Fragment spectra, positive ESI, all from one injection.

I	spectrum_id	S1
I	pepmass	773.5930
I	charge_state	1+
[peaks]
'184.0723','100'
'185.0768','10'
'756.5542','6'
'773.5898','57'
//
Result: Tentative composition C43H83NO8P+. Retention time: 2.8 min.

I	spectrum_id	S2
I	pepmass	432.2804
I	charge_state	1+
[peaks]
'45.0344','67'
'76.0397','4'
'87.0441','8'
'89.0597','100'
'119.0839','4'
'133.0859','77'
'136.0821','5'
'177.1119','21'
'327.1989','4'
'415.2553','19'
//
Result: [M+NH4]+ of C18H38O10, probably Nonaethylene glycol, OCCOCCOCCOCCOCCOCCOCCOCCOCCO. Class: Organooxygen compounds. Retention time: 1.5 min.
Peaks:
- 45.0344: C2H5O+
- 87.0441: C4H7O2+
- 89.0597: C4H9O2+ (piece *CCOCCO)
- 133.0859: C6H13O3+ (piece *CCOCCOCCO)
- 177.1119: C8H17O4+ (piece *CCOCCOCCOCCO)
- 327.1989: C14H31O8+ (piece *OCCOCCOCCOCCOCCOCCOCCO)
- 415.2553: C18H39O10+
Chance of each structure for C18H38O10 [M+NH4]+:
- Nonaethylene glycol, OCCOCCOCCOCCOCCOCCOCCOCCOCCO, p=0.84
- not listed, p=0.16

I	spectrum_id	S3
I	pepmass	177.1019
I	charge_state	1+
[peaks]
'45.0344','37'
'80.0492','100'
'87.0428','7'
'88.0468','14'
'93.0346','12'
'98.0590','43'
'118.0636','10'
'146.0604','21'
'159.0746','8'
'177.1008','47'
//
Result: [M+H]+ of C10H12N2O, probably cotinine, CN1C(=O)CCC1c1cccnc1. Class: Pyridines and derivatives. Retention time: 1.5 min.
Peaks:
- 45.0344: C2H5O+
- 80.0492: C5H6N+ (piece *c1cccnc1)
- 93.0346: C6H5O+
- 98.0590: C5H8NO+ (piece *C1CCC(=O)N1C)
- 146.0604: C9H8NO+
- 177.1008: C10H13N2O+ (precursor)
Chance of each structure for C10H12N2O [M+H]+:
- cotinine, CN1C(=O)CCC1c1cccnc1, p=0.86
- not listed, p=0.14

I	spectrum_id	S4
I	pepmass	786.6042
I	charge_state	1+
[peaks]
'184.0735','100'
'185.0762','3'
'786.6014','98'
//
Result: Tentative composition C44H85NO8P+. This scan alone may not settle the call. Retention time: 1.0 min.
Peaks:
- 184.0735: C5H15NO4P+
- 786.6014: C44H85NO8P+ (precursor)

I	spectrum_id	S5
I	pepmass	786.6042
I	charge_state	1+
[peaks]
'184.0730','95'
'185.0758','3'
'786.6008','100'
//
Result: Tentative composition C44H85NO8P+. This scan alone may not settle the call. Retention time: 4.0 min.
Peaks:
- 184.0730: C5H15NO4P+
- 786.6008: C44H85NO8P+ (precursor)

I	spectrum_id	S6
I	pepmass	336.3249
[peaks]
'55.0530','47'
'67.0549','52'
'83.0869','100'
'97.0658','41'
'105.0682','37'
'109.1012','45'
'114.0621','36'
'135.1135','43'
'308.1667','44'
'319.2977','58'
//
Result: The ion is C22H42NO+. Retention time: 0.8 min.

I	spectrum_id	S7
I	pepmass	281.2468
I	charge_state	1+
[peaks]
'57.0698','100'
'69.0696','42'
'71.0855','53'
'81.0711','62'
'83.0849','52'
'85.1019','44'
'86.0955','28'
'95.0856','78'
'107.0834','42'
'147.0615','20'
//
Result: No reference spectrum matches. Formula: undetermined. Small ions: 95.0856 C7H11+, 85.1019 C6H13+, 83.0849 C6H11+, 71.0855 C5H11+, 69.0696 C5H9+, 57.0698 C4H9+. Retention time: 1.4 min.

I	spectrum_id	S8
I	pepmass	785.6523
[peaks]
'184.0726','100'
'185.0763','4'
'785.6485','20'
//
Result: C45H90N2O6P+; most likely C45H89N2O6P as [M+H]+. No structure assigned. Class: Sphingolipids. Retention time: 5.0 min.
Peaks:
- 184.0726: C5H15NO4P+
- 785.6485: C45H90N2O6P+ (precursor)

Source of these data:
Source: Homo sapiens
Acquired on: 6545 Q-TOF LC/MS
Study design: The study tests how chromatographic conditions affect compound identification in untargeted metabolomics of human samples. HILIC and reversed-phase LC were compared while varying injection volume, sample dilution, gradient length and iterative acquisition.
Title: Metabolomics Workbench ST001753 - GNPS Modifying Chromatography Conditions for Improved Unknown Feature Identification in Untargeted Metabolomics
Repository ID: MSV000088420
